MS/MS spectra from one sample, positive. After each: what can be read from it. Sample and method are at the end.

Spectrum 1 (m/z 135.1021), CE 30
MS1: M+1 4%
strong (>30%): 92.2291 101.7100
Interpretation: The ion is C6H15O3+. This scan alone may not settle the call. Much of the strong signal is not assigned to this ion. Eluted at 302 s.

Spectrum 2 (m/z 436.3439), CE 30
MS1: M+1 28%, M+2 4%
strong (>30%): 149.0239 [C8H5O3+]
medium (5-30%): 71.0858 [C5H11+] 167.0344 [C8H7O4+]
Interpretation: Ion C26H46NO4+, likely [M+NH4]+ of C26H42O4; structure open. Class: Benzene and substituted derivatives. Estimated probability 0.93. Eluted at 332 s.
Possible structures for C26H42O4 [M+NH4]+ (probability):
Dinonyl phthalate, CCCCCCCCCOC(=O)c1ccccc1C(=O)OCCCCCCCCC (11%)
Octyl decyl phthalate, CCCCCCCCCCOC(=O)c1ccccc1C(=O)OCCCCCCCC (5%)
1-O-heptyl 2-O-undecyl benzene-1,2-dicarboxylate, CCCCCCCCCCCOC(=O)c1ccccc1C(=O)OCCCCCCC (4%)
bis(2-ethylheptyl) benzene-1,2-dicarboxylate, CCCCCC(CC)COC(=O)c1ccccc1C(=O)OCC(CC)CCCCC (3%)
something else (77%)

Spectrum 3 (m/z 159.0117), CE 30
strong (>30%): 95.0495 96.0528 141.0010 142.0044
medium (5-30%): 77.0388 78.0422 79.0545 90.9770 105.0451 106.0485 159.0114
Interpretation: The ion is C6H7O3S+. Much of the strong signal is not assigned to this ion. The spectrum may be mixed. Eluted at 318 s.

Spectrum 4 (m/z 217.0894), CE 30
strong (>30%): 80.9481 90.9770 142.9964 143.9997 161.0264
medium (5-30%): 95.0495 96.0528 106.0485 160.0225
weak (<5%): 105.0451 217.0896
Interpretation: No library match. No confident formula. Losses from the precursor: C4H8 to 161.0264. By mass alone: 95.0495 C6H7O+. Eluted at 322 s.

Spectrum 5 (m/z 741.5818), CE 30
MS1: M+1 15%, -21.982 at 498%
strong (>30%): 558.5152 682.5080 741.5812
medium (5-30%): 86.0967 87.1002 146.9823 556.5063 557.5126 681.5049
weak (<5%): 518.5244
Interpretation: Tentative composition C40H81N2NaO6P+. The selected precursor is its M+2 isotope peak. Eluted at 309 s.

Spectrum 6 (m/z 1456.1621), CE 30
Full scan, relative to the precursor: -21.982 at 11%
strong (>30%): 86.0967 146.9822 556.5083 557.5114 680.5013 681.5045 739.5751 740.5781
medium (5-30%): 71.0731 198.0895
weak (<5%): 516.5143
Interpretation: The ion is C80H162N4NaO12P2+. This ion alone may not settle the call. Much of the strong signal is not assigned to this ion. Eluted at 307 s.

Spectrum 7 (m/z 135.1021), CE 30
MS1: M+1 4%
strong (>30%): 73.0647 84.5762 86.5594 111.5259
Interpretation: The ion is C6H15O3+. This scan alone may not settle the call. Much of the strong signal is not assigned to this ion. Eluted at 330 s.

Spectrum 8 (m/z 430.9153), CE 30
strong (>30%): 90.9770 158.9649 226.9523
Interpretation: Probably not a sample metabolite as such: salt cluster ion, C6H6O12Na7+. Estimated probability 0.84. Eluted at 304 s.

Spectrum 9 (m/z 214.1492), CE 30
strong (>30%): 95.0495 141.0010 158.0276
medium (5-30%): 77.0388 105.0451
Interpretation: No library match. No confident formula. The spectrum may be mixed. Eluted at 303 s.

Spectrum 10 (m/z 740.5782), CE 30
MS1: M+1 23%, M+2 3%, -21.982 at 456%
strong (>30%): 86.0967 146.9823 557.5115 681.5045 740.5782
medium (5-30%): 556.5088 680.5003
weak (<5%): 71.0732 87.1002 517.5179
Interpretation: Lipid SM 35:1;O2 (C40H81N2O6P, [M+Na]+); chains and positions are not fixed. The selected precursor is its M+1 isotope peak. Estimated probability 0.92. Eluted at 308 s.

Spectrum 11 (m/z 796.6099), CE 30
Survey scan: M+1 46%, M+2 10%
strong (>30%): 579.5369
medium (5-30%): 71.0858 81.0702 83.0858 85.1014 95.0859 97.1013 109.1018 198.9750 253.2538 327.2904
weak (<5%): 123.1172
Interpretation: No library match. No confident formula. By mass alone: 109.1018 C8H13+, 97.1013 C7H13+, 95.0859 C7H11+, 85.1014 C6H13+, 83.0858 C6H11+, 81.0702 C6H9+, 71.0858 C5H11+. Eluted at 332 s.

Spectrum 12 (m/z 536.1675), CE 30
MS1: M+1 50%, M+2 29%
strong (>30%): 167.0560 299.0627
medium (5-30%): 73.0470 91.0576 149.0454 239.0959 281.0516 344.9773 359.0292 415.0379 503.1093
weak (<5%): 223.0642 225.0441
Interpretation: Reads as siloxane background ion. Estimated probability 0.95. Eluted at 311 s.

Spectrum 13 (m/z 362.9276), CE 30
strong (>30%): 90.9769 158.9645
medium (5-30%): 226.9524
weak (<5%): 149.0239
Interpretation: Probably not a sample metabolite as such: salt cluster ion, C5H5O10Na6+. Estimated probability 0.94. Eluted at 319 s.

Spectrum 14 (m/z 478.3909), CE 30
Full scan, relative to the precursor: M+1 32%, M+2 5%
strong (>30%): 88.1124 [C5H14N+]
weak (<5%): 71.0859 [C5H11+]
Interpretation: Tentative composition C29H52NO4+. Estimated probability 0.81. Eluted at 331 s.

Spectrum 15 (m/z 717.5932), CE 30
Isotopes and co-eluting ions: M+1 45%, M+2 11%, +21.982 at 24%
strong (>30%): 184.0739 [C5H15NO4P+]
medium (5-30%): 86.0967 [C5H12N+]
weak (<5%): 125.0003
Interpretation: Tentatively the lipid SM 35:1;O2 (C40H82N2O6P, [M]+). Estimated probability 0.54. Eluted at 308 s.

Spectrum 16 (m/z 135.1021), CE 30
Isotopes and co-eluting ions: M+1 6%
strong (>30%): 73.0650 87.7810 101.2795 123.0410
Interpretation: The ion is C6H15O3+. Much of the strong signal is not assigned to this ion. Eluted at 299 s.

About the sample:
Sample origin: Homo sapiens
MS platform: Thermo Q Exactive Plus Orbitrap
Sample metadata: material: jejunum lumen supernatant; method: CSH, positive mode; time: time point 19; factor: Time point 19
Project: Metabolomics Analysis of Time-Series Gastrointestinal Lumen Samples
